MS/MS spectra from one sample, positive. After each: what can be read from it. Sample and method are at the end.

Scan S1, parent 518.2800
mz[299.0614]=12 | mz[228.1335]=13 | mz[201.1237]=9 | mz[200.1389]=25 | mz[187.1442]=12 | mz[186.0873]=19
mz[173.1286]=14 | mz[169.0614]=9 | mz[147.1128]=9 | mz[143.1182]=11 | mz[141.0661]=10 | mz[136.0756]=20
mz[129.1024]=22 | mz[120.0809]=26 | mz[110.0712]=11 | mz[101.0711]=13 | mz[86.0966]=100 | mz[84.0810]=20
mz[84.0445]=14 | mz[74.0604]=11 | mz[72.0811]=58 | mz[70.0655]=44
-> Ion C22H40N5O9+, likely [M+H]+ of C22H39N5O9; structure open. This scan alone may not settle the call. (p = 0.84). Observed at 128 s.
Annotated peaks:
228.1335 C10H18N3O3+
201.1237 C9H17N2O3+
200.1389 C9H18N3O2+
187.1442 C9H19N2O2+
186.0873 C7H12N3O3+
173.1286 C8H17N2O2+
169.0614 C7H9N2O3+
147.1128 C6H15N2O2+
143.1182 C7H15N2O+
141.0661 C6H9N2O2+
136.0756 C8H10NO+
129.1024 C6H13N2O+
120.0809 C8H10N+
110.0712 C5H8N3+
101.0711 C4H9N2O+
86.0966 C5H12N+
84.0810 C5H10N+
84.0445 C4H6NO+
74.0604 C3H8NO+
72.0811 C4H10N+
70.0655 C4H8N+

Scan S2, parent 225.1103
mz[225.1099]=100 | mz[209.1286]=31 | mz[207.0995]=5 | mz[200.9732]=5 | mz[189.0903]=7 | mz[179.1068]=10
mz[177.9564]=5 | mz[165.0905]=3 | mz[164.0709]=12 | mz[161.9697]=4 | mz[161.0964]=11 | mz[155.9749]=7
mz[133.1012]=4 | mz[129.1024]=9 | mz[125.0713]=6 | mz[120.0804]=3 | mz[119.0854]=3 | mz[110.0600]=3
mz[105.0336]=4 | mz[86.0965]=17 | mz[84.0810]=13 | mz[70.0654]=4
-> Precursor loses H2O to 207.0995, 2 H2O to 189.0903. Small ions: 133.1012 C10H13+, 120.0804 C8H10N+, 119.0854 C9H11+, 86.0965 C5H12N+, 84.0810 C5H10N+, 70.0654 C4H8N+. Possible markers: 86.0965 (leucine or isoleucine immonium), 84.0810 (lysine or pipecolate immonium). Observed at 119 s.

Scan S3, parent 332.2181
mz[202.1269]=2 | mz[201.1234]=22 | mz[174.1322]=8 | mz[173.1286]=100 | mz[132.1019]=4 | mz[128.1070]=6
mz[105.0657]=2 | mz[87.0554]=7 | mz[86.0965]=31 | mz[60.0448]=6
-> [M+H]+ of C15H29N3O5; a weak lead is Ser-Ile-Leu, CCC(C)C(NC(=O)C(N)CO)C(=O)NC(CC(C)C)C(=O)O or something close to it. Likely class: Carboxylic acids and derivatives. (p = 0.51). Observed at 130 s.
Annotated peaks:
201.1234 C9H17N2O3+
173.1286 C8H17N2O2+
128.1070 C7H14NO+
87.0554 C3H7N2O+
86.0965 C5H12N+
60.0448 C2H6NO+
Structure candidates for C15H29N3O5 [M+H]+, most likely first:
Ser-Ile-Ile, CCC(C)C(NC(=O)C(NC(=O)C(N)CO)C(C)CC)C(=O)O 0.16
Ser-Ile-Leu, CCC(C)C(NC(=O)C(N)CO)C(=O)NC(CC(C)C)C(=O)O 0.10
Ser-Leu-Leu, CC(C)CC(NC(=O)C(CC(C)C)NC(=O)C(N)CO)C(=O)O 0.04
Ser-Leu-Ile, CCC(C)C(NC(=O)C(CC(C)C)NC(=O)C(N)CO)C(=O)O 0.04
other 0.66

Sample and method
Source: Rattus norvegicus
Instrument: Q Exactive
Study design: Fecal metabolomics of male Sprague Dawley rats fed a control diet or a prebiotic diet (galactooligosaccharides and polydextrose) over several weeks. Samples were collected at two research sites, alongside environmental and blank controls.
Material: feces
Dataset: ONR RatStudy
